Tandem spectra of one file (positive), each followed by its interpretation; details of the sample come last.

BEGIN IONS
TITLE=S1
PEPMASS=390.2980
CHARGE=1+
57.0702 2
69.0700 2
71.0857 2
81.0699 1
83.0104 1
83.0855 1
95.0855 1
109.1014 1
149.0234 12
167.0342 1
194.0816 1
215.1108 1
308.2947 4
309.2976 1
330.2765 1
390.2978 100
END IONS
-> Ion formula probably C22H41NNaO3+. Eluted at 8.3 min.

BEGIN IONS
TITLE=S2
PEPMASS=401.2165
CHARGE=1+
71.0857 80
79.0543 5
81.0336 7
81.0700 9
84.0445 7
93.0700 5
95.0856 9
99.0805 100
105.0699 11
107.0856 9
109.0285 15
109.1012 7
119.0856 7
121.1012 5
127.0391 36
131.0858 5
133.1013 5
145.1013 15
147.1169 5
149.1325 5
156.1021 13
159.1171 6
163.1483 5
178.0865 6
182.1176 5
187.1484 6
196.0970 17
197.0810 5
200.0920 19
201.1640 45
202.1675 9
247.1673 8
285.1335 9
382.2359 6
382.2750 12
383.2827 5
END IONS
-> Ion C20H33O8+, likely [M+H]+ of C20H32O8; structure open. Confidence 0.72. Eluted at 8.3 min.
Peak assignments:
285.1335: C14H21O6+
201.1640: C15H21+
197.0810: C10H13O4+
187.1484: C14H19+
163.1483: C12H19+
159.1171: C12H15+
149.1325: C11H17+
147.1169: C11H15+
145.1013: C11H13+
133.1013: C10H13+
131.0858: C10H11+
127.0391: C6H7O3+
119.0856: C9H11+
109.1012: C8H13+
109.0285: C6H5O2+
107.0856: C8H11+
105.0699: C8H9+
99.0805: C6H11O+
95.0856: C7H11+
93.0700: C7H9+
81.0700: C6H9+
81.0336: C5H5O+
79.0543: C6H7+
71.0857: C5H11+

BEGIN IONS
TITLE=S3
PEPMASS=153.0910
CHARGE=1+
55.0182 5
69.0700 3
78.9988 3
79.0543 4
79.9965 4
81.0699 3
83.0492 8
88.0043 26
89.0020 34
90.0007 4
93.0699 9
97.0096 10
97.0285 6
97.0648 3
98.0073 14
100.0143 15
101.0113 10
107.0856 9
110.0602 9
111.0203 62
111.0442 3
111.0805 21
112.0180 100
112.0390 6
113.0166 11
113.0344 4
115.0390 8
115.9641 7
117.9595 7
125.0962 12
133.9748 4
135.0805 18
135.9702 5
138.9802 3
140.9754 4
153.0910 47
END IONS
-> Ion formula C9H13O2+; adduct and structure open. A better scan would help confirm this. Much of the strong signal is not assigned to this ion. Eluted at 8.3 min.

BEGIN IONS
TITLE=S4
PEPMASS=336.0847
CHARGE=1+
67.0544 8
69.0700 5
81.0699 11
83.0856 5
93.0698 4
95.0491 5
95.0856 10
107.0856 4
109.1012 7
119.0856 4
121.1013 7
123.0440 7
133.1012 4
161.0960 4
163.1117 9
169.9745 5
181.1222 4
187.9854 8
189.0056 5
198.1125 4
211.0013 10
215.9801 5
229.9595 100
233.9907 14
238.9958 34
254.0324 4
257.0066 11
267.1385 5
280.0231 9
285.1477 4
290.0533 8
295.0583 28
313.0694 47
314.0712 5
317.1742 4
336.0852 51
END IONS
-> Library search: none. Formula: undetermined. Low-mass fragments fit 123.0440 C7H7O2+, 109.1012 C8H13+, 95.0856 C7H11+, 95.0491 C6H7O+, 81.0699 C6H9+, 69.0700 C5H9+, 67.0544 C5H7+. Eluted at 8.3 min.

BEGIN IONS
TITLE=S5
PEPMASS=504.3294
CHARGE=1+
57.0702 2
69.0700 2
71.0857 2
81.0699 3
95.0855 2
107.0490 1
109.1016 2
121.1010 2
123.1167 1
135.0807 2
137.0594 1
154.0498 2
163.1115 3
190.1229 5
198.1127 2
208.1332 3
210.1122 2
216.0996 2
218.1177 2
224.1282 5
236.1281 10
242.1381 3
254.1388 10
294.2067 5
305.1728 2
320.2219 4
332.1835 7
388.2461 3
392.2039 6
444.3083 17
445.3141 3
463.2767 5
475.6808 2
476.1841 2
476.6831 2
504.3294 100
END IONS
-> Ion formula probably C27H47NNaO6+. Confidence 0.59. Eluted at 8.3 min.
Peak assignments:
504.3294: C27H47NNaO6+ (precursor)
444.3083: C25H43NNaO4+ (C2H4O2 lost)
392.2039: C19H31NNaO6+
388.2461: C21H35NNaO4+
332.1835: C17H27NNaO4+
320.2219: C19H30NO3+
305.1728: C16H26NaO4+
294.2067: C17H28NO3+
254.1388: C13H20NO4+
242.1381: C12H20NO4+
236.1281: C13H18NO3+
224.1282: C12H18NO3+
218.1177: C13H16NO2+
216.0996: C11H15NNaO2+
210.1122: C11H16NO3+
208.1332: C12H18NO2+
198.1127: C10H16NO3+
190.1229: C12H16NO+
163.1115: C11H15O+
154.0498: C7H8NO3+
137.0594: C8H9O2+
135.0807: C9H11O+
123.1167: C9H15+
109.1016: C8H13+
107.0490: C7H7O+
95.0855: C7H11+
81.0699: C6H9+
71.0857: C5H11+
69.0700: C5H9+
57.0702: C4H9+

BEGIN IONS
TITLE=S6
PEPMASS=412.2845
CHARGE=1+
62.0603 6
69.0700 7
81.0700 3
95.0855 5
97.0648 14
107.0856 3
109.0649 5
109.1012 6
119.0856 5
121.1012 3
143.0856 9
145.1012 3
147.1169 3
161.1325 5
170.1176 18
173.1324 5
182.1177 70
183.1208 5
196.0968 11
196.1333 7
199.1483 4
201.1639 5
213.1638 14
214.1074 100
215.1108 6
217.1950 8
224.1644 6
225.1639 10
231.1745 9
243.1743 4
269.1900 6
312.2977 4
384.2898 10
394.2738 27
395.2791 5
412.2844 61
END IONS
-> Ion formula C26H38NO3+; adduct and structure open. Class: Prenol lipids. Confidence 0.99. Eluted at 8.3 min.
Peak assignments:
412.2844: C26H38NO3+ (precursor)
394.2738: C26H36NO2+ (H2O lost)
384.2898: C25H38NO2+ (CO lost)
269.1900: C19H25O+
243.1743: C17H23O+
231.1745: C16H23O+
225.1639: C17H21+
224.1644: C13H22NO2+
217.1950: C16H25+
213.1638: C16H21+
201.1639: C15H21+
196.1333: C11H18NO2+
196.0968: C10H14NO3+
182.1177: C10H16NO2+
173.1324: C13H17+
170.1176: C9H16NO2+
161.1325: C12H17+
143.0856: C11H11+
119.0856: C9H11+
109.1012: C8H13+
109.0649: C7H9O+
97.0648: C6H9O+
95.0855: C7H11+
69.0700: C5H9+
62.0603: C2H8NO+

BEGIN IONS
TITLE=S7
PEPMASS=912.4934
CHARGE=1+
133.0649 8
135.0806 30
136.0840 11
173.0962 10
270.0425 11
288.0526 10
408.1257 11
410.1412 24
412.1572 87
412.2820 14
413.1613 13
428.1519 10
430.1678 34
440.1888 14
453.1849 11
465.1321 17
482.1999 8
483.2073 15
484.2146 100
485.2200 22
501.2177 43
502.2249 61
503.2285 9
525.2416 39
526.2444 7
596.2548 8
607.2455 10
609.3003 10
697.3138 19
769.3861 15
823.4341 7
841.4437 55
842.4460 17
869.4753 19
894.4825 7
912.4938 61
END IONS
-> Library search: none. Formula: undetermined. Low-mass fragments fit 135.0806 C9H11O+. Eluted at 8.3 min.

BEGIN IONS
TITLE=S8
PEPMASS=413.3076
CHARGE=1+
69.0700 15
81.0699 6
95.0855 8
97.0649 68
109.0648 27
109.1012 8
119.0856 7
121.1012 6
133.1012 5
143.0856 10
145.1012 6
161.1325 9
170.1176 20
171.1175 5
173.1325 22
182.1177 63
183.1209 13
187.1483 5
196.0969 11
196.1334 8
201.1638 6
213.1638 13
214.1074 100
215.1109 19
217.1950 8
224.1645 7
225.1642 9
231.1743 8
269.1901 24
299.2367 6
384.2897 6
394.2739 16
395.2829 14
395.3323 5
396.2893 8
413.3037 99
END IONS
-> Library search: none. Formula: undetermined. Low-mass fragments fit 173.1325 C13H17+, 171.1175 C13H15+, 170.1176 C9H16NO2+, 161.1325 C12H17+, 145.1012 C11H13+, 143.0856 C11H11+, 133.1012 C10H13+, 119.0856 C9H11+, 109.1012 C8H13+, 109.0648 C7H9O+, 97.0649 C6H9O+, 95.0855 C7H11+, 81.0699 C6H9+, 69.0700 C5H9+. Eluted at 8.3 min.

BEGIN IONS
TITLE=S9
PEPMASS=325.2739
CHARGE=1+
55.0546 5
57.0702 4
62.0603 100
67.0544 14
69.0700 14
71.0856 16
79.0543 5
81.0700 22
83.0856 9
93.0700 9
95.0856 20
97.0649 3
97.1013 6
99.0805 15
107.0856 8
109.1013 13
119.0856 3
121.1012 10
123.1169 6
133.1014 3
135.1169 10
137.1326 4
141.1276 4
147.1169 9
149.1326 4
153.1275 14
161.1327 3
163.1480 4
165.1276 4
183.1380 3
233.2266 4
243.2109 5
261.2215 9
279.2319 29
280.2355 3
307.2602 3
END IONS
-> Ion formula C20H37O3+; adduct and structure open. Class: Fatty Acyls. Confidence 0.99. Eluted at 8.3 min.
Peak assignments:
279.2319: C18H31O2+ (C2H6O lost)
261.2215: C18H29O+ (C2H8O2 lost)
243.2109: C18H27+ (C2H10O3 lost)
233.2266: C17H29+ (C3H8O3 lost)
163.1480: C12H19+
153.1275: C10H17O+
149.1326: C11H17+
147.1169: C11H15+
135.1169: C10H15+
123.1169: C9H15+
109.1013: C8H13+
107.0856: C8H11+
99.0805: C6H11O+
97.1013: C7H13+
95.0856: C7H11+
93.0700: C7H9+
83.0856: C6H11+
81.0700: C6H9+
79.0543: C6H7+
71.0856: C5H11+
69.0700: C5H9+
67.0544: C5H7+
57.0702: C4H9+
55.0546: C4H7+

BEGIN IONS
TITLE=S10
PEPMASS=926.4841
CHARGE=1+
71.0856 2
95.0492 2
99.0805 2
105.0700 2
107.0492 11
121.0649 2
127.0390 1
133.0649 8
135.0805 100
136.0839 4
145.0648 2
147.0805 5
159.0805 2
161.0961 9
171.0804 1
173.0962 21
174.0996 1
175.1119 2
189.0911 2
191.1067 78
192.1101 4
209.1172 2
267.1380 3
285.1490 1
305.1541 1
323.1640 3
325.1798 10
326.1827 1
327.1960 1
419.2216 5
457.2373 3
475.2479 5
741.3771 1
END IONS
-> [M+NH4]+ of C57H64O10; best candidate, uncertain: CC(C)(c1ccc(OCC(O)COc2ccc(C(C)(C)c3ccc(OCC4CO4)cc3)cc2)cc1)c1ccc(OCC(O)COc2ccc(C(C)(C)c3ccc(OCC4CO4)cc3)cc2)cc1. Class: Benzene and substituted derivatives. Confidence 0.65. Eluted at 8.3 min.
Structure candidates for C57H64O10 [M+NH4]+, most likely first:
CC(C)(c1ccc(OCC(O)COc2ccc(C(C)(C)c3ccc(OCC4CO4)cc3)cc2)cc1)c1ccc(OCC(O)COc2ccc(C(C)(C)c3ccc(OCC4CO4)cc3)cc2)cc1 0.65
none of these 0.35
Peak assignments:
475.2479: C30H35O5+
419.2216: C27H31O4+
325.1798: C21H25O3+
191.1067: C12H15O2+
173.0962: C12H13O+
161.0961: C11H13O+
147.0805: C10H11O+
135.0805: C9H11O+
133.0649: C9H9O+
107.0492: C7H7O+

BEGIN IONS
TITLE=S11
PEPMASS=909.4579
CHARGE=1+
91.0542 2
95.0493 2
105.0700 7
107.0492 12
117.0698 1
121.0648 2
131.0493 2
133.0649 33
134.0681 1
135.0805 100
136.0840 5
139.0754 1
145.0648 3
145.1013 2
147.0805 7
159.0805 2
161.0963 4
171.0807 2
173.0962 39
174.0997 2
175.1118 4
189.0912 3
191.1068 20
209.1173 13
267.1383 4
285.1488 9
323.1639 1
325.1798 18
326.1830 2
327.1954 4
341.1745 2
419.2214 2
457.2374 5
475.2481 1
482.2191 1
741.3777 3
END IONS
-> [M+H]+ of C57H64O10; best candidate, uncertain: CC(C)(c1ccc(OCC(O)COc2ccc(C(C)(C)c3ccc(OCC4CO4)cc3)cc2)cc1)c1ccc(OCC(O)COc2ccc(C(C)(C)c3ccc(OCC4CO4)cc3)cc2)cc1. Confidence 0.56. Eluted at 8.3 min.
Structure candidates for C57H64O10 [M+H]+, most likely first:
CC(C)(c1ccc(OCC(O)COc2ccc(C(C)(C)c3ccc(OCC4CO4)cc3)cc2)cc1)c1ccc(OCC(O)COc2ccc(C(C)(C)c3ccc(OCC4CO4)cc3)cc2)cc1 0.56
none of these 0.44
Peak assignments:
457.2374: C30H33O4+
327.1954: C21H27O3+
325.1798: C21H25O3+
285.1488: C18H21O3+
267.1383: C18H19O2+
209.1173: C12H17O3+
191.1068: C12H15O2+
173.0962: C12H13O+
161.0963: C11H13O+
147.0805: C10H11O+
135.0805: C9H11O+
133.0649: C9H9O+
107.0492: C7H7O+
105.0700: C8H9+

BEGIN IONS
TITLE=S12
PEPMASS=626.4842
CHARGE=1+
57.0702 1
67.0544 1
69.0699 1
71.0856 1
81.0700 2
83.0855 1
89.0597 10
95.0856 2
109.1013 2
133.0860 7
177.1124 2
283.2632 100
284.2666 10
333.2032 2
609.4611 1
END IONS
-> Likely CCCCCCCCCCCCCCCC(=O)OCCOCCOCCOCCOCCOCCOCCOCCO or a close isomer (C32H64O10, [M+NH4]+). Confidence 0.79. Eluted at 8.3 min.
Structure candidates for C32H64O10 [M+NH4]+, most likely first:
CCCCCCCCCCCCCCCC(=O)OCCOCCOCCOCCOCCOCCOCCOCCO 0.79
none of these 0.21
Peak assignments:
283.2632: C18H35O2+
133.0860: C6H13O3+
89.0597: C4H9O2+

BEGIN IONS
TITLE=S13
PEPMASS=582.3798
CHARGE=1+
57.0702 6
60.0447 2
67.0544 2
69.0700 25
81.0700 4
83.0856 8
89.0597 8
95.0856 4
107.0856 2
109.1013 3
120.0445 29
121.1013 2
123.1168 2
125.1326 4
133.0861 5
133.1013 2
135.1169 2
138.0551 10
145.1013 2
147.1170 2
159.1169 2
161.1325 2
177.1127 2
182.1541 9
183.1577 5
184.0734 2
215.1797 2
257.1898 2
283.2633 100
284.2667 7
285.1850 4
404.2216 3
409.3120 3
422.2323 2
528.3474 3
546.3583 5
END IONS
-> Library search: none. Ranked ion formulas (unconfirmed): C35H52NO6+ 0.61. Assuming C35H52NO6+: assigned ions: 546.3583 C35H48NO4+, 283.2633 C18H35O2+, 182.1541 C11H20NO+, 138.0551 C7H8NO2+, 125.1326 C9H17+, 120.0445 C7H6NO+, 95.0856 C7H11+, 83.0856 C6H11+, 69.0700 C5H9+, 57.0702 C4H9+. Eluted at 8.4 min.

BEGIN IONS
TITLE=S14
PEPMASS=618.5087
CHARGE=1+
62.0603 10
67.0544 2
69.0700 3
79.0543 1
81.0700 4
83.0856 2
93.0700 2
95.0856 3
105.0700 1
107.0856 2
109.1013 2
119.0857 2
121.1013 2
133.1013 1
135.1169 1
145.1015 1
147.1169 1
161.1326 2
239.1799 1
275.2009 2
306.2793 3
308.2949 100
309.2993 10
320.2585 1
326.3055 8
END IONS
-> Ion formula probably C38H68NO5+. Confidence 0.57. Eluted at 8.4 min.
Peak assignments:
326.3055: C20H40NO2+
308.2949: C20H38NO+
62.0603: C2H8NO+

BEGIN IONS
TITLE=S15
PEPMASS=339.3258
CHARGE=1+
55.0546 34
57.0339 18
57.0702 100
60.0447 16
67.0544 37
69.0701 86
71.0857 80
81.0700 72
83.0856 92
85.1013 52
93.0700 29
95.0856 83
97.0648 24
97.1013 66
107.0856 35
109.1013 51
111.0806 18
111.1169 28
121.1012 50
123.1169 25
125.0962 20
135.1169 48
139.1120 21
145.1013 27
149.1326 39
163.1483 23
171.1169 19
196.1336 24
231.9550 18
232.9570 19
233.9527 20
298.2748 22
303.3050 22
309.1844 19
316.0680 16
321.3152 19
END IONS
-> Tentatively 8-hydroxydocosanoic acid, CCCCCCCCCCCCCCC(O)CCCCCCC(=O)O or a related isomer (C22H44O3, [M+H-H2O]+). Class: Fatty Acyls. Confidence 0.51. Eluted at 8.4 min.
Peak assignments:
321.3152: C22H41O+ (H2O lost)
303.3050: C22H39+ (2 H2O lost)
163.1483: C12H19+
149.1326: C11H17+
139.1120: C9H15O+
135.1169: C10H15+
125.0962: C8H13O+
123.1169: C9H15+
111.1169: C8H15+
111.0806: C7H11O+
109.1013: C8H13+
107.0856: C8H11+
97.1013: C7H13+
97.0648: C6H9O+
95.0856: C7H11+
93.0700: C7H9+
85.1013: C6H13+
83.0856: C6H11+
81.0700: C6H9+
71.0857: C5H11+
69.0701: C5H9+
67.0544: C5H7+
57.0702: C4H9+
57.0339: C3H5O+
55.0546: C4H7+

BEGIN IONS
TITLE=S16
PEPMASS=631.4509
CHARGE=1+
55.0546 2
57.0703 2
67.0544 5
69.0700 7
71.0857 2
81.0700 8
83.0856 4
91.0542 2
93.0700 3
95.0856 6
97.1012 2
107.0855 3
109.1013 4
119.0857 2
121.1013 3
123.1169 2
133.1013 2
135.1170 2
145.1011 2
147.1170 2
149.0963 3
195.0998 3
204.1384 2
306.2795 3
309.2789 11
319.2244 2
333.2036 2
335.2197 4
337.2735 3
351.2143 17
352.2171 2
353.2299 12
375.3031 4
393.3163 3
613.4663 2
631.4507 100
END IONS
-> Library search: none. Formula: undetermined. Low-mass fragments fit 149.0963 C10H13O+, 147.1170 C11H15+, 145.1011 C11H13+, 135.1170 C10H15+, 133.1013 C10H13+, 123.1169 C9H15+, 119.0857 C9H11+, 109.1013 C8H13+, 107.0855 C8H11+, 97.1012 C7H13+, 95.0856 C7H11+, 93.0700 C7H9+, 91.0542 C7H7+, 83.0856 C6H11+, 81.0700 C6H9+, 71.0857 C5H11+, 69.0700 C5H9+, 67.0544 C5H7+, 57.0703 C4H9+, 55.0546 C4H7+. Eluted at 8.4 min.

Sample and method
Organism or sample type: Alternaria
Mass spectrometer: Q Exactive
Study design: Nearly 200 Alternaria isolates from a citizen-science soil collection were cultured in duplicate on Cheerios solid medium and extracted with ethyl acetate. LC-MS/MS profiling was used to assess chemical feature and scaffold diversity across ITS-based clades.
Sample metadata: material: fungal culture extract; time: 3 weeks; method: C18 reverse phase, positive ESI, Q Exactive; extract: ethyl acetate
Study: Chemical and Genetic Fungal Diversity
Tags: LCMS, ALTERNARIA
